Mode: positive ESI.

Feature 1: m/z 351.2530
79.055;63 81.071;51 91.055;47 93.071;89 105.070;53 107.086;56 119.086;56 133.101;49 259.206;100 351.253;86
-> Likely formula C21H34O4 ([M+H]+, ion C21H35O4+). Estimated probability 0.93. CE 27.5.
Assigned peaks: 351.253: precursor; 259.206: C18H27O+ (loss of C3H8O3); 133.101: C10H13+; 119.086: C9H11+; 107.086: C8H11+; 105.070: C8H9+; 93.071: C7H9+; 91.055: C7H7+; 81.071: C6H9+; 79.055: C6H7+

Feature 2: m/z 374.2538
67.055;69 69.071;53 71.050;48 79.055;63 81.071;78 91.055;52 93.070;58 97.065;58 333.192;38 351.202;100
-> Likely formula C19H32O6 ([M+NH4]+, ion C19H36NO6+). Estimated probability 0.93. CE 27.5.
Assigned peaks: 97.065: C6H9O+; 93.070: C7H9+; 91.055: C7H7+; 81.071: C6H9+; 79.055: C6H7+; 71.050: C4H7O+; 69.071: C5H9+; 67.055: C5H7+

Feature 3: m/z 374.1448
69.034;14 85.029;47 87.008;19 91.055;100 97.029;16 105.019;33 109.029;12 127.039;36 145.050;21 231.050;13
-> [M+NH4]+ of C16H20O9; a weak lead is O=C(O)CC(=O)OCC1OC(OCc2ccccc2)C(O)C(O)C1O or something close to it. Likely class: Organooxygen compounds. Estimated probability 0.56. CE 27.5.
Chance of each structure for C16H20O9 [M+NH4]+: O=C(O)CC(=O)OCC1OC(OCc2ccccc2)C(O)C(O)C1O 0.56; other 0.44
Assigned peaks: 231.050: C9H11O7+ (loss of C7H13NO2); 145.050: C6H9O4+; 127.039: C6H7O3+; 109.029: C6H5O2+; 105.019: C3H5O4+; 97.029: C5H5O2+; 91.055: C7H7+; 87.008: C3H3O3+; 85.029: C4H5O2+; 69.034: C4H5O+

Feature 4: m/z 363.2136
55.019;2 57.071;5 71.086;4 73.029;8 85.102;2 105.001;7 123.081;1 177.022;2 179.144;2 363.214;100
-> Low-mass fragments fit 123.081 C8H11O+, 85.102 C6H13+. CE 27.5.

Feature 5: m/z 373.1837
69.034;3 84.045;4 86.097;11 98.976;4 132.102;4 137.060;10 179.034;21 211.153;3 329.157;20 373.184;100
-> Low-mass fragments fit 132.102 C6H14NO2+, 86.097 C5H12N+, 84.045 C4H6NO+. Possible markers: 86.097 (leucine or isoleucine immonium), 84.045 (glutamate or glutamine fragment). CE 27.5.

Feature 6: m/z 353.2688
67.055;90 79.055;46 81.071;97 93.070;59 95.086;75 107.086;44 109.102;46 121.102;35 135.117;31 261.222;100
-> A weak lead: MG 18:3, C21H36O4, [M+H]+. Estimated probability 0.57. CE 27.5.
Assigned peaks: 261.222: C18H29O+ (loss of C3H8O3); 135.117: C10H15+; 121.102: C9H13+; 109.102: C8H13+; 107.086: C8H11+; 95.086: C7H11+; 93.070: C7H9+; 81.071: C6H9+; 79.055: C6H7+; 67.055: C5H7+

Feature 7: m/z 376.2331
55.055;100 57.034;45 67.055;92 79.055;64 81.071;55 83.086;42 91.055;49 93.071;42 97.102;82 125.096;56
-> Tentative composition C18H34NO7+. Estimated probability 0.50. CE 27.5.
Assigned peaks: 125.096: C8H13O+; 97.102: C7H13+; 93.071: C7H9+; 91.055: C7H7+; 83.086: C6H11+; 81.071: C6H9+; 79.055: C6H7+; 67.055: C5H7+; 57.034: C3H5O+; 55.055: C4H7+

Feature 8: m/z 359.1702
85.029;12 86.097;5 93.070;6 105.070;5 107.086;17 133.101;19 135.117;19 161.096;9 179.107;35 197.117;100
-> [M+H]+ of C17H26O8; a weak lead is CC1(C)CC(OC2OC(CO)C(O)C(O)C2O)CC2(C)OC(=O)C=C12 or something close to it. Likely class: Organooxygen compounds. Estimated probability 0.61. CE 27.5.
Chance of each structure for C17H26O8 [M+H]+: CC1(C)CC(OC2OC(CO)C(O)C(O)C2O)CC2(C)OC(=O)C=C12 0.61; other 0.39
Assigned peaks: 197.117: C11H17O3+ (loss of C6H10O5); 179.107: C11H15O2+ (loss of C6H12O6); 161.096: C11H13O+ (loss of C6H14O7); 135.117: C10H15+; 133.101: C10H13+; 107.086: C8H11+; 105.070: C8H9+; 93.070: C7H9+; 85.029: C4H5O2+

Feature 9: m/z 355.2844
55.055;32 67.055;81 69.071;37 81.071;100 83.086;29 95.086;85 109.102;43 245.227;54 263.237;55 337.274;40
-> Likely formula C21H38O4 ([M+H]+, ion C21H39O4+). Estimated probability 0.97. CE 27.5.
Assigned peaks: 337.274: C21H37O3+ (loss of H2O); 263.237: C18H31O+ (loss of C3H8O3); 245.227: C18H29+ (loss of C3H10O4); 109.102: C8H13+; 95.086: C7H11+; 83.086: C6H11+; 81.071: C6H9+; 69.071: C5H9+; 67.055: C5H7+; 55.055: C4H7+

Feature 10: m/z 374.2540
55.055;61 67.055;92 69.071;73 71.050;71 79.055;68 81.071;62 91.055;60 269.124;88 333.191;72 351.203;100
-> Likely formula C19H32O6 ([M+NH4]+, ion C19H36NO6+). Estimated probability 0.91. CE 27.5.
Assigned peaks: 91.055: C7H7+; 81.071: C6H9+; 79.055: C6H7+; 71.050: C4H7O+; 69.071: C5H9+; 67.055: C5H7+; 55.055: C4H7+

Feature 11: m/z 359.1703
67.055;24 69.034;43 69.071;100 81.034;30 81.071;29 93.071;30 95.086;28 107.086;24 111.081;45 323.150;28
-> Likely formula C17H26O8 ([M+H]+, ion C17H27O8+). Estimated probability 0.87. CE 27.5.
Assigned peaks: 323.150: C17H23O6+ (loss of 2 H2O); 111.081: C7H11O+; 107.086: C8H11+; 95.086: C7H11+; 93.071: C7H9+; 81.071: C6H9+; 81.034: C5H5O+; 69.071: C5H9+; 69.034: C4H5O+; 67.055: C5H7+

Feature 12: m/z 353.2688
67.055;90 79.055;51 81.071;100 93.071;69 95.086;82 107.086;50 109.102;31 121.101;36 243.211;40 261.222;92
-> A weak lead: MG 18:3, C21H36O4, [M+H]+. Estimated probability 0.57. CE 27.5.
Assigned peaks: 261.222: C18H29O+ (loss of C3H8O3); 243.211: C18H27+ (loss of C3H10O4); 121.101: C9H13+; 109.102: C8H13+; 107.086: C8H11+; 95.086: C7H11+; 93.071: C7H9+; 81.071: C6H9+; 79.055: C6H7+; 67.055: C5H7+

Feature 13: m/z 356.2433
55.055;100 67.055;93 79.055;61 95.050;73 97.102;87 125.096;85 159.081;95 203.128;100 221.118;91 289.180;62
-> Likely formula C19H30O5 ([M+NH4]+, ion C19H34NO5+). Estimated probability 0.82. CE 27.5.
Assigned peaks: 289.180: C18H25O3+ (loss of CH9NO2); 203.128: C10H19O4+ (loss of C9H15NO); 159.081: C11H11O+ (loss of C8H23NO4); 125.096: C8H13O+; 97.102: C7H13+; 95.050: C6H7O+; 79.055: C6H7+; 67.055: C5H7+; 55.055: C4H7+

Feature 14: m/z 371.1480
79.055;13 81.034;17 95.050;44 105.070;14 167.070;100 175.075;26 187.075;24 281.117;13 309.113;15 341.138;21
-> Reads as calcium adduct ion (CaC13H28N2O6Na+). Estimated probability 0.51. CE 27.5.

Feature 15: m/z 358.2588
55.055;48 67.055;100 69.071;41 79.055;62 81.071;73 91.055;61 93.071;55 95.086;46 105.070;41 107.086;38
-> Likely formula C19H32O5 ([M+NH4]+, ion C19H36NO5+). Estimated probability 0.89. CE 27.5.
Assigned peaks: 107.086: C8H11+; 105.070: C8H9+; 95.086: C7H11+; 93.071: C7H9+; 91.055: C7H7+; 81.071: C6H9+; 79.055: C6H7+; 69.071: C5H9+; 67.055: C5H7+; 55.055: C4H7+

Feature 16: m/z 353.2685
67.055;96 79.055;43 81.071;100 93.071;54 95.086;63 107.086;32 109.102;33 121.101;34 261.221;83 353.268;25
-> A weak lead: MG 18:3, C21H36O4, [M+H]+. Estimated probability 0.57. CE 27.5.
Assigned peaks: 353.268: precursor; 261.221: C18H29O+ (loss of C3H8O3); 121.101: C9H13+; 109.102: C8H13+; 107.086: C8H11+; 95.086: C7H11+; 93.071: C7H9+; 81.071: C6H9+; 79.055: C6H7+; 67.055: C5H7+

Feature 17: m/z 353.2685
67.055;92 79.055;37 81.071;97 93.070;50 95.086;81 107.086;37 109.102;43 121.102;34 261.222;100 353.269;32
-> A weak lead: MG 18:3, C21H36O4, [M+H]+. Estimated probability 0.57. CE 27.5.
Assigned peaks: 353.269: precursor; 261.222: C18H29O+ (loss of C3H8O3); 121.102: C9H13+; 109.102: C8H13+; 107.086: C8H11+; 95.086: C7H11+; 93.070: C7H9+; 81.071: C6H9+; 79.055: C6H7+; 67.055: C5H7+

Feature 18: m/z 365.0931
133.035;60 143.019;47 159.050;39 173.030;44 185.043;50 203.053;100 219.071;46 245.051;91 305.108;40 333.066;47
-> No confident match or formula. CE 27.5.

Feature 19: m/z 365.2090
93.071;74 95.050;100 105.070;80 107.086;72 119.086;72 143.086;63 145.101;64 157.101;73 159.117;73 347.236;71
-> Tentative composition C22H30NaO3+. Estimated probability 0.83. CE 27.5.
Assigned peaks: 159.117: C12H15+; 157.101: C12H13+; 145.101: C11H13+; 143.086: C11H11+; 119.086: C9H11+; 107.086: C8H11+; 105.070: C8H9+; 95.050: C6H7O+; 93.071: C7H9+

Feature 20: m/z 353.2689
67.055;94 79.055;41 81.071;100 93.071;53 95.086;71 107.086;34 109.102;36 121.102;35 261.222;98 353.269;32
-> A weak lead: MG 18:3, C21H36O4, [M+H]+. Estimated probability 0.57. CE 27.5.
Assigned peaks: 353.269: precursor; 261.222: C18H29O+ (loss of C3H8O3); 121.102: C9H13+; 109.102: C8H13+; 107.086: C8H11+; 95.086: C7H11+; 93.071: C7H9+; 81.071: C6H9+; 79.055: C6H7+; 67.055: C5H7+

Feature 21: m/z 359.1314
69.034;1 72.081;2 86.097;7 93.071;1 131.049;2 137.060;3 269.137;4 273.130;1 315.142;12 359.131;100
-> Precursor loses CO2 to 315.142, C3H2O3 to 273.130. Low-mass fragments fit 86.097 C5H12N+, 72.081 C4H10N+, 69.034 C4H5O+. Possible markers: 86.097 (leucine or isoleucine immonium). CE 27.5.

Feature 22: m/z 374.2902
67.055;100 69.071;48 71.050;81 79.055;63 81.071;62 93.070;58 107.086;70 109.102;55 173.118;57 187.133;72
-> Likely formula C20H36O5 ([M+NH4]+, ion C20H40NO5+). Estimated probability 0.85. CE 27.5.
Assigned peaks: 187.133: C10H19O3+ (loss of C10H21NO2); 173.118: C9H17O3+; 109.102: C8H13+; 107.086: C8H11+; 93.070: C7H9+; 81.071: C6H9+; 79.055: C6H7+; 71.050: C4H7O+; 69.071: C5H9+; 67.055: C5H7+

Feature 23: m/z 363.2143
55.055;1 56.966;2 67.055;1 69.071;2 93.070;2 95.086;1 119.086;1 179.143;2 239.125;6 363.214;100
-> Low-mass fragments fit 119.086 C9H11+, 93.070 C7H9+, 69.071 C5H9+, 67.055 C5H7+. CE 27.5.

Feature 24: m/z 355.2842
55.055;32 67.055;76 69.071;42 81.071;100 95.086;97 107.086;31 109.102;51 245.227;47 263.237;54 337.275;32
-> Likely formula C21H38O4 ([M+H]+, ion C21H39O4+). Estimated probability 0.96. CE 27.5.
Assigned peaks: 337.275: C21H37O3+ (loss of H2O); 263.237: C18H31O+ (loss of C3H8O3); 245.227: C18H29+ (loss of C3H10O4); 109.102: C8H13+; 107.086: C8H11+; 95.086: C7H11+; 81.071: C6H9+; 69.071: C5H9+; 67.055: C5H7+; 55.055: C4H7+

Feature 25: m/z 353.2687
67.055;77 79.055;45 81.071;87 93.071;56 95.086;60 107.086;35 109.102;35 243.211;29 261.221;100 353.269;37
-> A weak lead: MG 18:3, C21H36O4, [M+H]+. Estimated probability 0.57. CE 27.5.
Assigned peaks: 353.269: precursor; 261.221: C18H29O+ (loss of C3H8O3); 243.211: C18H27+ (loss of C3H10O4); 109.102: C8H13+; 107.086: C8H11+; 95.086: C7H11+; 93.071: C7H9+; 81.071: C6H9+; 79.055: C6H7+; 67.055: C5H7+

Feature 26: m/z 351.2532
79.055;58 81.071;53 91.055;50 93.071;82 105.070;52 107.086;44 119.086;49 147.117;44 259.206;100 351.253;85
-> Likely formula C21H34O4 ([M+H]+, ion C21H35O4+). Estimated probability 0.93. CE 27.5.
Assigned peaks: 351.253: precursor; 259.206: C18H27O+ (loss of C3H8O3); 147.117: C11H15+; 119.086: C9H11+; 107.086: C8H11+; 105.070: C8H9+; 93.071: C7H9+; 91.055: C7H7+; 81.071: C6H9+; 79.055: C6H7+

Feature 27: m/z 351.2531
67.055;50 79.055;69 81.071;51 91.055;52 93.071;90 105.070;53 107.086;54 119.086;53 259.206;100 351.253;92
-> Likely formula C21H34O4 ([M+H]+, ion C21H35O4+). Estimated probability 0.93. CE 27.5.
Assigned peaks: 351.253: precursor; 259.206: C18H27O+ (loss of C3H8O3); 119.086: C9H11+; 107.086: C8H11+; 105.070: C8H9+; 93.071: C7H9+; 91.055: C7H7+; 81.071: C6H9+; 79.055: C6H7+; 67.055: C5H7+

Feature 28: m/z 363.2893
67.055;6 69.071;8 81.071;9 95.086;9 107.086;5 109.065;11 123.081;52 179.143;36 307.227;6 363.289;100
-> [M+H]+ of C23H38O3; a weak lead is methyl 11-(3,4-dimethyl-5-pentylfuran-2-yl)undec-10-enoate, CCCCCc1oc(C=CCCCCCCCCC(=O)OC)c(C)c1C or something close to it. Estimated probability 0.56. CE 27.5.
Chance of each structure for C23H38O3 [M+H]+: methyl 11-(3,4-dimethyl-5-pentylfuran-2-yl)undec-10-enoate, CCCCCc1oc(C=CCCCCCCCCC(=O)OC)c(C)c1C 0.56; other 0.44
Assigned peaks: 363.289: precursor; 307.227: C19H31O3+ (loss of C4H8); 179.143: C12H19O+ (loss of C11H20O2); 123.081: C8H11O+; 109.065: C7H9O+; 107.086: C8H11+; 95.086: C7H11+; 81.071: C6H9+; 69.071: C5H9+; 67.055: C5H7+

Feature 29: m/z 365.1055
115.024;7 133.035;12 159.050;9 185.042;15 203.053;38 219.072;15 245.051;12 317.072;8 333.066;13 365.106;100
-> Composition C12H22NaO11+; not identified further. CE 27.5.

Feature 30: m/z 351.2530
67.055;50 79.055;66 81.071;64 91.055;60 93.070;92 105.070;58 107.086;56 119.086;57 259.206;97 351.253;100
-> Likely formula C21H34O4 ([M+H]+, ion C21H35O4+). Estimated probability 0.93. CE 27.5.
Assigned peaks: 351.253: precursor; 259.206: C18H27O+ (loss of C3H8O3); 119.086: C9H11+; 107.086: C8H11+; 105.070: C8H9+; 93.070: C7H9+; 91.055: C7H7+; 81.071: C6H9+; 79.055: C6H7+; 67.055: C5H7+

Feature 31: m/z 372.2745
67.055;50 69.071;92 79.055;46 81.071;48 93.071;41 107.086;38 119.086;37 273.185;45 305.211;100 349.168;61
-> Likely formula C20H34O5 ([M+NH4]+, ion C20H38NO5+). Estimated probability 0.83. CE 27.5.
Assigned peaks: 305.211: C19H29O3+ (loss of CH9NO2); 273.185: C18H25O2+ (loss of C2H13NO3); 119.086: C9H11+; 107.086: C8H11+; 93.071: C7H9+; 81.071: C6H9+; 79.055: C6H7+; 69.071: C5H9+; 67.055: C5H7+

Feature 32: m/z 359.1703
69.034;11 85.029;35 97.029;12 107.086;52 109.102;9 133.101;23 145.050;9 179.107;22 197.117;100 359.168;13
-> [M+H]+ of C17H26O8; a weak lead is CC1(C)CC(OC2OC(CO)C(O)C(O)C2O)CC2(C)OC(=O)C=C12 or something close to it. Likely class: Organooxygen compounds. Estimated probability 0.59. CE 27.5.
Chance of each structure for C17H26O8 [M+H]+: CC1(C)CC(OC2OC(CO)C(O)C(O)C2O)CC2(C)OC(=O)C=C12 0.59; other 0.41
Assigned peaks: 359.168: precursor; 197.117: C11H17O3+ (loss of C6H10O5); 179.107: C11H15O2+ (loss of C6H12O6); 145.050: C6H9O4+; 133.101: C10H13+; 109.102: C8H13+; 107.086: C8H11+; 97.029: C5H5O2+; 85.029: C4H5O2+; 69.034: C4H5O+

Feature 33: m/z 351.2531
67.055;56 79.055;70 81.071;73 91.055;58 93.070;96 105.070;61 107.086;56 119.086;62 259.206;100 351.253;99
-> Likely formula C21H34O4 ([M+H]+, ion C21H35O4+). Estimated probability 0.92. CE 27.5.
Assigned peaks: 351.253: precursor; 259.206: C18H27O+ (loss of C3H8O3); 119.086: C9H11+; 107.086: C8H11+; 105.070: C8H9+; 93.070: C7H9+; 91.055: C7H7+; 81.071: C6H9+; 79.055: C6H7+; 67.055: C5H7+

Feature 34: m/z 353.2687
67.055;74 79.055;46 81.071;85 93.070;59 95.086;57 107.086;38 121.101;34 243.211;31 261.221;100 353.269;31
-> A weak lead: MG 18:3, C21H36O4, [M+H]+. Estimated probability 0.57. CE 27.5.
Assigned peaks: 353.269: precursor; 261.221: C18H29O+ (loss of C3H8O3); 243.211: C18H27+ (loss of C3H10O4); 121.101: C9H13+; 107.086: C8H11+; 95.086: C7H11+; 93.070: C7H9+; 81.071: C6H9+; 79.055: C6H7+; 67.055: C5H7+

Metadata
Organism listed for the study: Calystegia hederacea
Acquired on: Q Exactive
Data set: Reference metabolome of Calystegia hederacea, several tissues, redundant spectra removed
